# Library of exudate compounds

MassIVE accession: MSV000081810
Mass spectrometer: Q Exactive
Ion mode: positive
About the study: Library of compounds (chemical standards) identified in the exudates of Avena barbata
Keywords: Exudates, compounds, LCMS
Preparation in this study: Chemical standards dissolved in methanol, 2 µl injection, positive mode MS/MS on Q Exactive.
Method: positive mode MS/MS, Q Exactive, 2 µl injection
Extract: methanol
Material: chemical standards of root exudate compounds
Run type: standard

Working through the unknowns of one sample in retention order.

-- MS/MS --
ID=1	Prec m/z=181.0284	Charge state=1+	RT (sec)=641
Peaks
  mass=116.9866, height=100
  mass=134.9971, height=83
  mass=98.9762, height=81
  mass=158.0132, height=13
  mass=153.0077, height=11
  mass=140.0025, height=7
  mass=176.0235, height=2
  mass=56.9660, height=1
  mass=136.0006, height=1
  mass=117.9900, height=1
Reads as calcium adduct ion (CaC6H9N2O2+).

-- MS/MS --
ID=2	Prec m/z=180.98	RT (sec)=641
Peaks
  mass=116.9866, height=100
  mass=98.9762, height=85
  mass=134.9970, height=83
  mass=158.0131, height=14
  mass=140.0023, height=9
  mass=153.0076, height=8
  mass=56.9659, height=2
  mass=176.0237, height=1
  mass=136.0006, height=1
Reads as calcium adduct ion (CaC4H3N3O3+).

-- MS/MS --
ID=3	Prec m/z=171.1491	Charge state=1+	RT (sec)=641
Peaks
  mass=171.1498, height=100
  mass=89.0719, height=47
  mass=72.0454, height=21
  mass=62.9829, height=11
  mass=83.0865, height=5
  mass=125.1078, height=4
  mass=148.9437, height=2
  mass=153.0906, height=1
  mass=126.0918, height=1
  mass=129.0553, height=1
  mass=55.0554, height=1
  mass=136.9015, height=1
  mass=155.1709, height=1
Small ions: 125.1078 C7H13N2+, 89.0719 C3H9N2O+, 83.0865 C6H11+. No formula scored well. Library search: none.

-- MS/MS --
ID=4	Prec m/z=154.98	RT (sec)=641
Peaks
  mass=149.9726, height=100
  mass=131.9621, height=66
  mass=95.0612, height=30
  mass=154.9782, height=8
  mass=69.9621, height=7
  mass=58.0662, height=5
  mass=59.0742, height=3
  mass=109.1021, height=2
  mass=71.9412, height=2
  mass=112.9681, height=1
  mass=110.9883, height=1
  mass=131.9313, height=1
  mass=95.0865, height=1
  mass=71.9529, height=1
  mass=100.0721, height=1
Reads as inorganic or metal-containing ion.

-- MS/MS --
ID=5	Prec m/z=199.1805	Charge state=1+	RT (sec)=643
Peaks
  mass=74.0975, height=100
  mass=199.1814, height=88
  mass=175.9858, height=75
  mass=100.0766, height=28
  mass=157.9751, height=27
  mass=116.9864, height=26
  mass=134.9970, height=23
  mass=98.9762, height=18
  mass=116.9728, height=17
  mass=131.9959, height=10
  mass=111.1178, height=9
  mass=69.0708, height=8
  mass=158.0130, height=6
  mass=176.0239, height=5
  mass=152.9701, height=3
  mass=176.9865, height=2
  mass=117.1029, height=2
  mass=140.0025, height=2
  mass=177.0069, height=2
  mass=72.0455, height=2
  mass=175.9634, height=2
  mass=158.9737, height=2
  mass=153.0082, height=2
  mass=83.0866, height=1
Small ions: 111.1178 C8H15+, 100.0766 C5H10NO+, 69.0708 C5H9+. No formula scored well. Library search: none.

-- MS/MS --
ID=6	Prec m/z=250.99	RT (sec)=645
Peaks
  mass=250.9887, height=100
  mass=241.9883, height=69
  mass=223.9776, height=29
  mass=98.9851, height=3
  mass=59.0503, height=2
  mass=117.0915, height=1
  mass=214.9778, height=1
Reads as inorganic or metal-containing ion.

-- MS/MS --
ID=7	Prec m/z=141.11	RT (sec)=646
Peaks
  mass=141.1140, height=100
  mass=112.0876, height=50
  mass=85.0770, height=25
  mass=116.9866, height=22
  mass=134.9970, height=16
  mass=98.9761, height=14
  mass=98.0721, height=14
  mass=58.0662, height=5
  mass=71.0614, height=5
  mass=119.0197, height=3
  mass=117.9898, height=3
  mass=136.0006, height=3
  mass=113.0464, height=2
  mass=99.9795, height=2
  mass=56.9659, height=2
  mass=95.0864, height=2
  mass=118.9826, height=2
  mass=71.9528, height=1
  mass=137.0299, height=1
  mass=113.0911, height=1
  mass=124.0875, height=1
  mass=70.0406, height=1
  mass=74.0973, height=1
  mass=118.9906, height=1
No formula scored well. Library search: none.

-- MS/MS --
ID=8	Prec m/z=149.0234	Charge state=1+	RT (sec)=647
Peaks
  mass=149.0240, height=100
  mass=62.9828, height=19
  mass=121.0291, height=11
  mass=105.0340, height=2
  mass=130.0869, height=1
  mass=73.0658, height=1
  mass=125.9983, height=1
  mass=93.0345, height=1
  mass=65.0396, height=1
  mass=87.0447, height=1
No formula scored well. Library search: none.

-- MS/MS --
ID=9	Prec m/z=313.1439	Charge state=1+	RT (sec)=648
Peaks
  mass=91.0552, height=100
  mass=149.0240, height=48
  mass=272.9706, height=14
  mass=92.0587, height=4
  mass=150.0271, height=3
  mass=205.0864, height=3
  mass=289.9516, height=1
Small ions: 91.0552 C7H7+. No formula scored well. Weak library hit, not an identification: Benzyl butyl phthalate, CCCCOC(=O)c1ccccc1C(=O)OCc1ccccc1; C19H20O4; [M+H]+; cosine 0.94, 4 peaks.

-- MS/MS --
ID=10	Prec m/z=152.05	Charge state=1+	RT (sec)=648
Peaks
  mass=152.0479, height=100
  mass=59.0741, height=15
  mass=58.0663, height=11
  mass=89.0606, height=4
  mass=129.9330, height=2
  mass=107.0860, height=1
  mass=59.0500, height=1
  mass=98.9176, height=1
Small ions: 89.0606 C4H9O2+, 59.0500 C3H7O+. No formula scored well. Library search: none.

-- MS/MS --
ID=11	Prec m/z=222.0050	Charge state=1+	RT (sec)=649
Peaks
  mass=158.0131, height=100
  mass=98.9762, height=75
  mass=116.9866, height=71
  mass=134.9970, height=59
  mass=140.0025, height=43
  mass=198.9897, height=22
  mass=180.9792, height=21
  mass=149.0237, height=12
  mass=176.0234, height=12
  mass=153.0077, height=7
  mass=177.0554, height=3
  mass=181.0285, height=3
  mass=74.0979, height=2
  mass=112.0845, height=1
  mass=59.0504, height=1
Reads as calcium adduct ion (CaC6H9NO4Na+).

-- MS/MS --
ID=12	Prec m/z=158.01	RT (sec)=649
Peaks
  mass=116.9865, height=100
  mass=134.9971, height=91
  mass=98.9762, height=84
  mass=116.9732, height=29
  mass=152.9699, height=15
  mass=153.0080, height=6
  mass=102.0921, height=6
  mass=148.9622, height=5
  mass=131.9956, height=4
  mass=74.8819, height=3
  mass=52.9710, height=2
Reads as inorganic or metal-containing ion.

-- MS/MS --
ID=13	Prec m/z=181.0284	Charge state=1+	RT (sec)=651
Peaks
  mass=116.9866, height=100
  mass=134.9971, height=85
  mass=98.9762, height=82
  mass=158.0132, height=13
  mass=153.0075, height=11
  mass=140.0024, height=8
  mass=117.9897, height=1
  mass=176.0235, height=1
Reads as calcium adduct ion (CaC6H9N2O2+).

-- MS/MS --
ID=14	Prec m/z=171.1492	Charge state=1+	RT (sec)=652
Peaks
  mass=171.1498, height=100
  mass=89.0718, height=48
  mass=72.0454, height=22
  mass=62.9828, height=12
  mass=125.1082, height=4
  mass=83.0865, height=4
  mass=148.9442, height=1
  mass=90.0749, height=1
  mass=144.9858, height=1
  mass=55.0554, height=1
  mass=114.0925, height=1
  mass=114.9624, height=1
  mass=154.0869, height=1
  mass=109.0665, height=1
Small ions: 125.1082 C7H13N2+, 89.0718 C3H9N2O+, 83.0865 C6H11+. No formula scored well. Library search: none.

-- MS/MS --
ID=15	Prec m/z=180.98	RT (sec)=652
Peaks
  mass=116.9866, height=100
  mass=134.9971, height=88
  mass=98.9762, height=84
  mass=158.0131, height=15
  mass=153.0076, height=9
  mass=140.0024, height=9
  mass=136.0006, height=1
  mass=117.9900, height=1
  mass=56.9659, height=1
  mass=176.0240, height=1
Reads as calcium adduct ion (CaC4H3N3O3+).

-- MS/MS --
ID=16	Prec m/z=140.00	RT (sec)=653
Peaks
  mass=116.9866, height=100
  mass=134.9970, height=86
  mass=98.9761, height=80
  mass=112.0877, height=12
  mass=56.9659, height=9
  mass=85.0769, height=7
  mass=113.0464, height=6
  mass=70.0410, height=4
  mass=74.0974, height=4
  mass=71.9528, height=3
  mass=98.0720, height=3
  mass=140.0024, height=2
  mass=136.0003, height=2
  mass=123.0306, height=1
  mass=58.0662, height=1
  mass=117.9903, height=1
Reads as inorganic or metal-containing ion.

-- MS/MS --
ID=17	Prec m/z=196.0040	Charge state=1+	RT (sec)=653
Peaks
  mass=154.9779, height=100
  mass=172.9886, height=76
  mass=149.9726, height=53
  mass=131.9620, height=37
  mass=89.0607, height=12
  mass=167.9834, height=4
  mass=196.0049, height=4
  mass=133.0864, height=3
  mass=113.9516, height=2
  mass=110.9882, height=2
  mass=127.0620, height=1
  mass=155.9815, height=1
Reads as inorganic or metal-containing ion.

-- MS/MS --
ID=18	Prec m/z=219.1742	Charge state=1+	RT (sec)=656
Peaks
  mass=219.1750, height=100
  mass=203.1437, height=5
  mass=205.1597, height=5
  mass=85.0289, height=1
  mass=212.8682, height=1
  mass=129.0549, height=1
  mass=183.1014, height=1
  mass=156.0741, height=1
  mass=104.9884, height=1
No formula scored well. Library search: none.

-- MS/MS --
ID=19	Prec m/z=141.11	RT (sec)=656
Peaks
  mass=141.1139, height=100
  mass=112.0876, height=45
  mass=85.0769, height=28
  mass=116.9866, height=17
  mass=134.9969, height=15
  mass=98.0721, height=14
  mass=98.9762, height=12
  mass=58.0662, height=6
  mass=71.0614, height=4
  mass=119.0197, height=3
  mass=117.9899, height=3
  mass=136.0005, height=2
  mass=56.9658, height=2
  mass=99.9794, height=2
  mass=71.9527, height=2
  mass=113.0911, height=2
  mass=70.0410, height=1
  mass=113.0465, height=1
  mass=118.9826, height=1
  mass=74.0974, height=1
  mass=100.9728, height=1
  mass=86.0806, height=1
No formula scored well. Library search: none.
